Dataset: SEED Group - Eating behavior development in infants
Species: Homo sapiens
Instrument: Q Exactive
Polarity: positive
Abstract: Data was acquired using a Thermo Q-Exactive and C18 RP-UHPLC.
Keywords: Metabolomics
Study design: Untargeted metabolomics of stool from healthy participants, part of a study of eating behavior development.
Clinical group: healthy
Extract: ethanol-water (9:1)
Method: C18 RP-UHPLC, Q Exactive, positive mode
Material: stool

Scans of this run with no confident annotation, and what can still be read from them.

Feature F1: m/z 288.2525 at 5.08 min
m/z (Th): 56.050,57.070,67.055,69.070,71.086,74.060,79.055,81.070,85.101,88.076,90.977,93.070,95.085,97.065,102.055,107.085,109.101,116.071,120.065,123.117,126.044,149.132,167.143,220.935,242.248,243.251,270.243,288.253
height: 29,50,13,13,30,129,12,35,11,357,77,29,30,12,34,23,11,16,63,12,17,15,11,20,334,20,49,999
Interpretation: C16H34NO3+; most likely C16H33NO3 as [M+H]+. No structure assigned. Class: Carboxylic acids and derivatives. Estimated probability 0.95.
Annotated peaks: 288.253 C16H34NO3+ precursor; 270.243 C16H32NO2+; 242.248 C15H32NO+; 149.132 C11H17+; 120.065 C4H10NO3+; 116.071 C5H10NO2+; 107.085 C8H11+; 102.055 C4H8NO2+; 95.085 C7H11+; 93.070 C7H9+; 88.076 C4H10NO+; 81.070 C6H9+; 74.060 C3H8NO+; 71.086 C5H11+; 57.070 C4H9+; 56.050 C3H6N+
Chance of each structure for C16H33NO3 [M+H]+: 2-[dodecyl(2-hydroxyethyl)amino]acetic acid, CCCCCCCCCCCCN(CCO)CC(=O)O (0.25); other (0.75)

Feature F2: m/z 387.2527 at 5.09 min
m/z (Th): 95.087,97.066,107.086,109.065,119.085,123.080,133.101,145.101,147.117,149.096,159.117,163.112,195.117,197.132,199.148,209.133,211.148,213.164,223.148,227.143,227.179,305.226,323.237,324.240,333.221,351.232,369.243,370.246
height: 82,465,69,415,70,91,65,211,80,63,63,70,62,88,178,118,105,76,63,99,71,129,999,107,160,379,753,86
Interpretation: Tentatively 3,12-Dioxochol-4-en-24-oic Acid, CC(CCC(=O)O)C1CCC2C3CCC4=CC(=O)CCC4(C)C3CC(=O)C12C or a related isomer (C24H34O4, [M+H]+). Class: Steroids and steroid derivatives. Estimated probability 0.50.
Annotated peaks: 369.243 C24H33O3+; 351.232 C24H31O2+; 333.221 C24H29O+; 323.237 C23H31O+; 305.226 C23H29+; 227.179 C17H23+; 227.143 C16H19O+; 223.148 C17H19+; 213.164 C16H21+; 211.148 C16H19+; 209.133 C16H17+; 199.148 C15H19+; 197.132 C15H17+; 195.117 C15H15+; 163.112 C11H15O+; 159.117 C12H15+; 149.096 C10H13O+; 147.117 C11H15+; 145.101 C11H13+; 123.080 C8H11O+; 119.085 C9H11+; 109.065 C7H9O+; 107.086 C8H11+
Chance of each structure for C24H34O4 [M+H]+: 3,12-Dioxochol-4-en-24-oic Acid, CC(CCC(=O)O)C1CCC2C3CCC4=CC(=O)CCC4(C)C3CC(=O)C12C (0.40); CC12CCC(=O)C=C1CCC1C2CCC2(C)C1C1CCC1C2(O)CCC(=O)O (0.03); other (0.57)

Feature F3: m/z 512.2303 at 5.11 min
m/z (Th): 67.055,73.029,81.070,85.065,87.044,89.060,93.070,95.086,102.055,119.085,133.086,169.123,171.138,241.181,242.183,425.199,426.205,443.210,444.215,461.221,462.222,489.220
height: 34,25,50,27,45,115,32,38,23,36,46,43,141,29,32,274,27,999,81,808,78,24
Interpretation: Fragments with one fitting formula: 89.060 C4H9O2+. Formula candidates: C25H38NO8S+ (score 0.37, explains 93%).

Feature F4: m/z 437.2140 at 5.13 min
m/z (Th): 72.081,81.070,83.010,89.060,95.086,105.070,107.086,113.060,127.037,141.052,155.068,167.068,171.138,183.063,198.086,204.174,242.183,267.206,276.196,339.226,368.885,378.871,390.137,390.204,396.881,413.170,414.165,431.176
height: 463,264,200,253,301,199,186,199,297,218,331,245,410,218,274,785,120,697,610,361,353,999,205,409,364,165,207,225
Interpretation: Fragments with one fitting formula: 171.138 C10H19O2+, 113.060 C6H9O2+, 107.086 C8H11+, 105.070 C8H9+, 95.086 C7H11+, 89.060 C4H9O2+, 81.070 C6H9+, 72.081 C4H10N+. Possible markers: 89.060 (polyethylene glycol unit).

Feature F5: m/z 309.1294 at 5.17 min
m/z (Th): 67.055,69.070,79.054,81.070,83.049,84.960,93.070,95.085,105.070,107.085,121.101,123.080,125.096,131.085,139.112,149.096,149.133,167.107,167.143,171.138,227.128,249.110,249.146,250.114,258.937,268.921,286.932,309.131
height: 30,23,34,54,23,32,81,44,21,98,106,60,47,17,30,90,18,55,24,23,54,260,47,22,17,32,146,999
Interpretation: C14H22NaO6+; most likely C14H22O6 as [M+Na]+. No structure assigned. Estimated probability 0.72.
Annotated peaks: 309.131 C14H22NaO6+ precursor; 249.110 C12H18NaO4+; 227.128 C12H19O4+; 171.138 C10H19O2+; 167.143 C11H19O+; 167.107 C10H15O2+; 149.133 C11H17+; 149.096 C10H13O+; 139.112 C9H15O+; 131.085 C10H11+; 125.096 C8H13O+; 123.080 C8H11O+; 121.101 C9H13+; 107.085 C8H11+; 105.070 C8H9+; 95.085 C7H11+; 93.070 C7H9+; 83.049 C5H7O+; 81.070 C6H9+; 79.054 C6H7+; 69.070 C5H9+; 67.055 C5H7+

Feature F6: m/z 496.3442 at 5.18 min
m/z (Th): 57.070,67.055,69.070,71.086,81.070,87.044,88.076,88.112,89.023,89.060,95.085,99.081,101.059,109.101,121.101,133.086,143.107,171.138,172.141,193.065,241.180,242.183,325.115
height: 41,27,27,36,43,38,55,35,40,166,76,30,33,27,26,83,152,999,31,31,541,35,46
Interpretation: Fragments with one fitting formula: 143.107 C8H15O2+, 95.085 C7H11+, 89.060 C4H9O2+, 88.076 C4H10NO+. Possible markers: 89.060 (polyethylene glycol unit). Formula candidates: C28H50NO4S+ (score 0.38, explains 90%); C31H46NO4+ (score 0.15, explains 90%).

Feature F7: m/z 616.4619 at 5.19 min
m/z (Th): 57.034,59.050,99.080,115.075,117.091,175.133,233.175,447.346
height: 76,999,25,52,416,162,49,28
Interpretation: Likely PPG (10), CC(O)COC(C)COC(C)COC(C)COC(C)COC(C)COC(C)COC(C)COC(C)COC(C)CO (C30H62O11, [M+NH4]+). Class: Organooxygen compounds. Estimated probability 0.81.
Annotated peaks: 233.175 C12H25O4+; 175.133 C9H19O3+; 117.091 C6H13O2+; 115.075 C6H11O2+; 59.050 C3H7O+; 57.034 C3H5O+
Chance of each structure for C30H62O11 [M+NH4]+: PPG (10), CC(O)COC(C)COC(C)COC(C)COC(C)COC(C)COC(C)COC(C)COC(C)COC(C)CO (0.81); CC(O)COC(C)COC(C)COC(C)COC(C)COCC(C)OCC(C)OCC(C)OCC(C)OCC(C)O (0.06); other (0.13)

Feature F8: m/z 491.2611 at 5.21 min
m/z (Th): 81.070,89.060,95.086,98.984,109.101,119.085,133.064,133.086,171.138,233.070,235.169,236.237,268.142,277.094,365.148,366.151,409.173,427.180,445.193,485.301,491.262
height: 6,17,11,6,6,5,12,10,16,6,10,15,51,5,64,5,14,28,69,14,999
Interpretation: Fragments with one fitting formula: 119.085 C9H11+, 109.101 C8H13+, 95.086 C7H11+, 89.060 C4H9O2+, 81.070 C6H9+. Possible markers: 89.060 (polyethylene glycol unit).

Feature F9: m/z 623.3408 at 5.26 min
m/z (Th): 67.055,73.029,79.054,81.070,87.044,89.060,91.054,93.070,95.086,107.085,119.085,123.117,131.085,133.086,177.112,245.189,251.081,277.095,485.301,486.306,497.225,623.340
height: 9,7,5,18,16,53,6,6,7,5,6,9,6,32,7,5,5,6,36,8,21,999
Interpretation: Fragments with one fitting formula: 131.085 C10H11+, 123.117 C9H15+, 119.085 C9H11+, 107.085 C8H11+, 95.086 C7H11+, 93.070 C7H9+, 91.054 C7H7+, 89.060 C4H9O2+, 87.044 C4H7O2+, 81.070 C6H9+, 79.054 C6H7+, 73.029 C3H5O2+, 67.055 C5H7+. Possible markers: 89.060 (polyethylene glycol unit).

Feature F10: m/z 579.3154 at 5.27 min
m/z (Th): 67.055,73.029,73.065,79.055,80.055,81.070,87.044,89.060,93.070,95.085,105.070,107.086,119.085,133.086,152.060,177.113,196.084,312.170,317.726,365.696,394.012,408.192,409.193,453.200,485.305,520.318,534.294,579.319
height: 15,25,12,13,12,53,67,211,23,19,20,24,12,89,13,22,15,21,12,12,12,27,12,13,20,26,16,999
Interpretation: Fragments with one fitting formula: 119.085 C9H11+, 107.086 C8H11+, 105.070 C8H9+, 95.085 C7H11+, 93.070 C7H9+, 89.060 C4H9O2+, 87.044 C4H7O2+, 81.070 C6H9+, 79.055 C6H7+, 73.065 C4H9O+, 73.029 C3H5O2+, 67.055 C5H7+. Possible markers: 89.060 (polyethylene glycol unit).

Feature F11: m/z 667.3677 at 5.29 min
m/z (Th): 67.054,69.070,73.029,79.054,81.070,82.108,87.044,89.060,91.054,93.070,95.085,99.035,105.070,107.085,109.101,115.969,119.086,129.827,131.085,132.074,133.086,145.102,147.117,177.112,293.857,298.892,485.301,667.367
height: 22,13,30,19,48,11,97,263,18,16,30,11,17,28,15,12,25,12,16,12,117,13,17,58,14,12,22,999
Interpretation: Formula candidates: C35H55O12+ (score 0.66, explains 93%). If right, neutral C35H54O12, [M+H]+. Under C35H55O12+: fragments: 177.112 C8H17O4+, 147.117 C11H15+, 145.102 C11H13+, 131.085 C10H11+, 119.086 C9H11+, 109.101 C8H13+, 107.085 C8H11+, 105.070 C8H9+, 95.085 C7H11+, 93.070 C7H9+, 91.054 C7H7+, 89.060 C4H9O2+, 87.044 C4H7O2+, 81.070 C6H9+, 79.054 C6H7+, 73.029 C3H5O2+, 69.070 C5H9+, 67.054 C5H7+.

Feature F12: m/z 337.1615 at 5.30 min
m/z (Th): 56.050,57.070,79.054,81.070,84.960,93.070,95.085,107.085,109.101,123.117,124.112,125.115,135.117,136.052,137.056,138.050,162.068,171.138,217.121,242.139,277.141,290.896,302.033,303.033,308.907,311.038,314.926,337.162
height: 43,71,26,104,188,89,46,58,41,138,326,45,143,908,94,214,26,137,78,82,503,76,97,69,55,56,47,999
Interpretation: Ion formula probably C16H26NaO6+. This scan alone may not settle the call. Estimated probability 0.73.
Annotated peaks: 337.162 C16H26NaO6+ precursor; 277.141 C14H22NaO4+; 217.121 C12H18NaO2+; 171.138 C10H19O2+; 136.052 C8H8O2+•; 135.117 C10H15+; 123.117 C9H15+; 109.101 C8H13+; 107.085 C8H11+; 95.085 C7H11+; 93.070 C7H9+; 81.070 C6H9+; 57.070 C4H9+
Chance of each structure for C16H26O6 [M+Na]+: CC(=O)OCC(C)C1CC(OC(C)=O)C(C)C1COC(C)=O (0.15); CC(=O)OCC1(C)CCCC(OC(C)=O)C1(C)COC(C)=O (0.07); CC(=O)OC1CC(C)(C(C)C)CC(OC(C)=O)C1OC(C)=O (0.05); CC(=O)OCC(OC(C)=O)C(C)(C)C(C=C(C)C)OC(C)=O (0.05); other (0.68)

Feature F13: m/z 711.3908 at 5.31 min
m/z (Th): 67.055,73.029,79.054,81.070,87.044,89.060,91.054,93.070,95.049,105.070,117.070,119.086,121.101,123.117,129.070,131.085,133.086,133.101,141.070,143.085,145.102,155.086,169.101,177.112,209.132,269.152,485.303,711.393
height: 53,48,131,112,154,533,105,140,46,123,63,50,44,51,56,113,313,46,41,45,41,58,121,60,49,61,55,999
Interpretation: Fragments with one fitting formula: 169.101 C13H13+, 155.086 C12H11+, 145.102 C11H13+, 143.085 C11H11+, 141.070 C11H9+, 131.085 C10H11+, 129.070 C10H9+, 123.117 C9H15+, 121.101 C9H13+, 119.086 C9H11+, 117.070 C9H9+, 105.070 C8H9+, 93.070 C7H9+, 91.054 C7H7+, 89.060 C4H9O2+, 87.044 C4H7O2+, 81.070 C6H9+, 79.054 C6H7+, 73.029 C3H5O2+, 67.055 C5H7+. Possible markers: 91.054 (benzyl or tropylium), 89.060 (polyethylene glycol unit).

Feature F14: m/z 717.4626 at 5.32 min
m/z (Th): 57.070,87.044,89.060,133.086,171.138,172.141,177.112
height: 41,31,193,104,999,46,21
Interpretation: Likely CCCCCCCC(=O)OCCOCCOCCOCCOCCOCCOCCOCCOCCOCCOCCOCCOCCO (C34H68O15, [M+H]+). Class: Fatty Acyls. Estimated probability 0.74.
Annotated peaks: 171.138 C10H19O2+ (*CCOC(=O)CCCCCCC); 89.060 C4H9O2+ (*CCOCCO); 57.070 C4H9+ (*CCCC)
Chance of each structure for C34H68O15 [M+H]+: CCCCCCCC(=O)OCCOCCOCCOCCOCCOCCOCCOCCOCCOCCOCCOCCOCCO (0.74); other (0.26)

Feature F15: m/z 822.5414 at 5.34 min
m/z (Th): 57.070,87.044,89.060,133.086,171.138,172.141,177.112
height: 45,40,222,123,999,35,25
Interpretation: Likely CCCCCCCC(=O)OCCOCCOCCOCCOCCOCCOCCOCCOCCOCCOCCOCCOCCOCCOCCO (C38H76O17, [M+NH4]+). Class: Fatty Acyls. Estimated probability 0.73.
Annotated peaks: 171.138 C10H19O2+ (*CCOC(=O)CCCCCCC); 89.060 C4H9O2+ (*CCOCCO); 87.044 C4H7O2+; 57.070 C4H9+ (*CCCC)
Chance of each structure for C38H76O17 [M+NH4]+: CCCCCCCC(=O)OCCOCCOCCOCCOCCOCCOCCOCCOCCOCCOCCOCCOCCOCCOCCO (0.73); CCCCC(CC)C(=O)OCCOCCOCCOCCOCCOCCOCCOCCOCCOCCOCCOCCOCCOCCOCCO (0.04); other (0.23)

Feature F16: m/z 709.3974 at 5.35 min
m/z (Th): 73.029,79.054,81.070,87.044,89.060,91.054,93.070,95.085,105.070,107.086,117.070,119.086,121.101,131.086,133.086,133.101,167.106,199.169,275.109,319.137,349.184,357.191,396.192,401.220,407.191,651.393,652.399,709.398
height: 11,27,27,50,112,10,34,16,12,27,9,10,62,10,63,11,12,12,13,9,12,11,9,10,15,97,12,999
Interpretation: Ion formula probably C32H62NaO15+. Another ion of the same compound would help confirm this. Estimated probability 0.68.
Annotated peaks: 709.398 C32H62NaO15+ precursor; 357.191 C18H29O7+; 319.137 C12H24NaO8+; 275.109 C10H20NaO7+; 199.169 C12H23O2+; 167.106 C10H15O2+; 131.086 C10H11+; 121.101 C9H13+; 119.086 C9H11+; 117.070 C9H9+; 107.086 C8H11+; 105.070 C8H9+; 95.085 C7H11+; 93.070 C7H9+; 91.054 C7H7+; 89.060 C4H9O2+; 87.044 C4H7O2+; 81.070 C6H9+; 79.054 C6H7+; 73.029 C3H5O2+

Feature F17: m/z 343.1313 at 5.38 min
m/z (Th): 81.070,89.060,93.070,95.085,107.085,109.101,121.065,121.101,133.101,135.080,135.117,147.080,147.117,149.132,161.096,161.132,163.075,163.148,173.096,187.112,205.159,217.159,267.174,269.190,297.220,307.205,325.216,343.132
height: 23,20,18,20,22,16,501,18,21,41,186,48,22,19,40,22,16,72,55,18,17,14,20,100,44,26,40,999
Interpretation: Fragments with one fitting formula: 163.148 C12H19+, 135.117 C10H15+, 135.080 C9H11O+, 121.065 C8H9O+. Formula candidates: C23H19O3+ (score 0.12, explains 77%).

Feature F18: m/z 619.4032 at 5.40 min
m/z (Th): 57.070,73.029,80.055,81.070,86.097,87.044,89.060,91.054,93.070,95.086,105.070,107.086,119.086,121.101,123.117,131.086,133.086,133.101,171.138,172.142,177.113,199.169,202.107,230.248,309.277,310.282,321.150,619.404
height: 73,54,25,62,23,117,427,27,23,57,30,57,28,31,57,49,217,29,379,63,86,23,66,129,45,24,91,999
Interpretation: Ion formula probably C30H60NaO11+. Another ion of the same compound would help confirm this. Estimated probability 0.75.
Annotated peaks: 619.404 C30H60NaO11+ precursor; 309.277 C18H38NaO2+; 199.169 C12H23O2+; 177.113 C8H17O4+; 171.138 C10H19O2+; 131.086 C10H11+; 123.117 C9H15+; 121.101 C9H13+; 119.086 C9H11+; 107.086 C8H11+; 105.070 C8H9+; 95.086 C7H11+; 93.070 C7H9+; 91.054 C7H7+; 89.060 C4H9O2+; 87.044 C4H7O2+; 81.070 C6H9+; 73.029 C3H5O2+; 57.070 C4H9+

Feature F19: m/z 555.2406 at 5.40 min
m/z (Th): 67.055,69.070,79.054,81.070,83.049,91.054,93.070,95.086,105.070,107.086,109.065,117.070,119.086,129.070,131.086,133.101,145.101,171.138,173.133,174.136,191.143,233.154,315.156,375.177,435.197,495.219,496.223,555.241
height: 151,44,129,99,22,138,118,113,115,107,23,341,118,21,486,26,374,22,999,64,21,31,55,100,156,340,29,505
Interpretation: C25H40NaO12+; most likely C25H40O12 as [M+Na]+. No structure assigned. Another ion of the same compound would help confirm this. Estimated probability 0.73.
Annotated peaks: 555.241 C25H40NaO12+ precursor; 495.219 C23H36NaO10+; 435.197 C21H32NaO8+; 375.177 C19H28NaO6+; 315.156 C17H24NaO4+; 173.133 C13H17+; 145.101 C11H13+; 131.086 C10H11+; 119.086 C9H11+; 117.070 C9H9+; 107.086 C8H11+; 105.070 C8H9+; 95.086 C7H11+; 93.070 C7H9+; 91.054 C7H7+; 81.070 C6H9+; 79.054 C6H7+; 69.070 C5H9+; 67.055 C5H7+
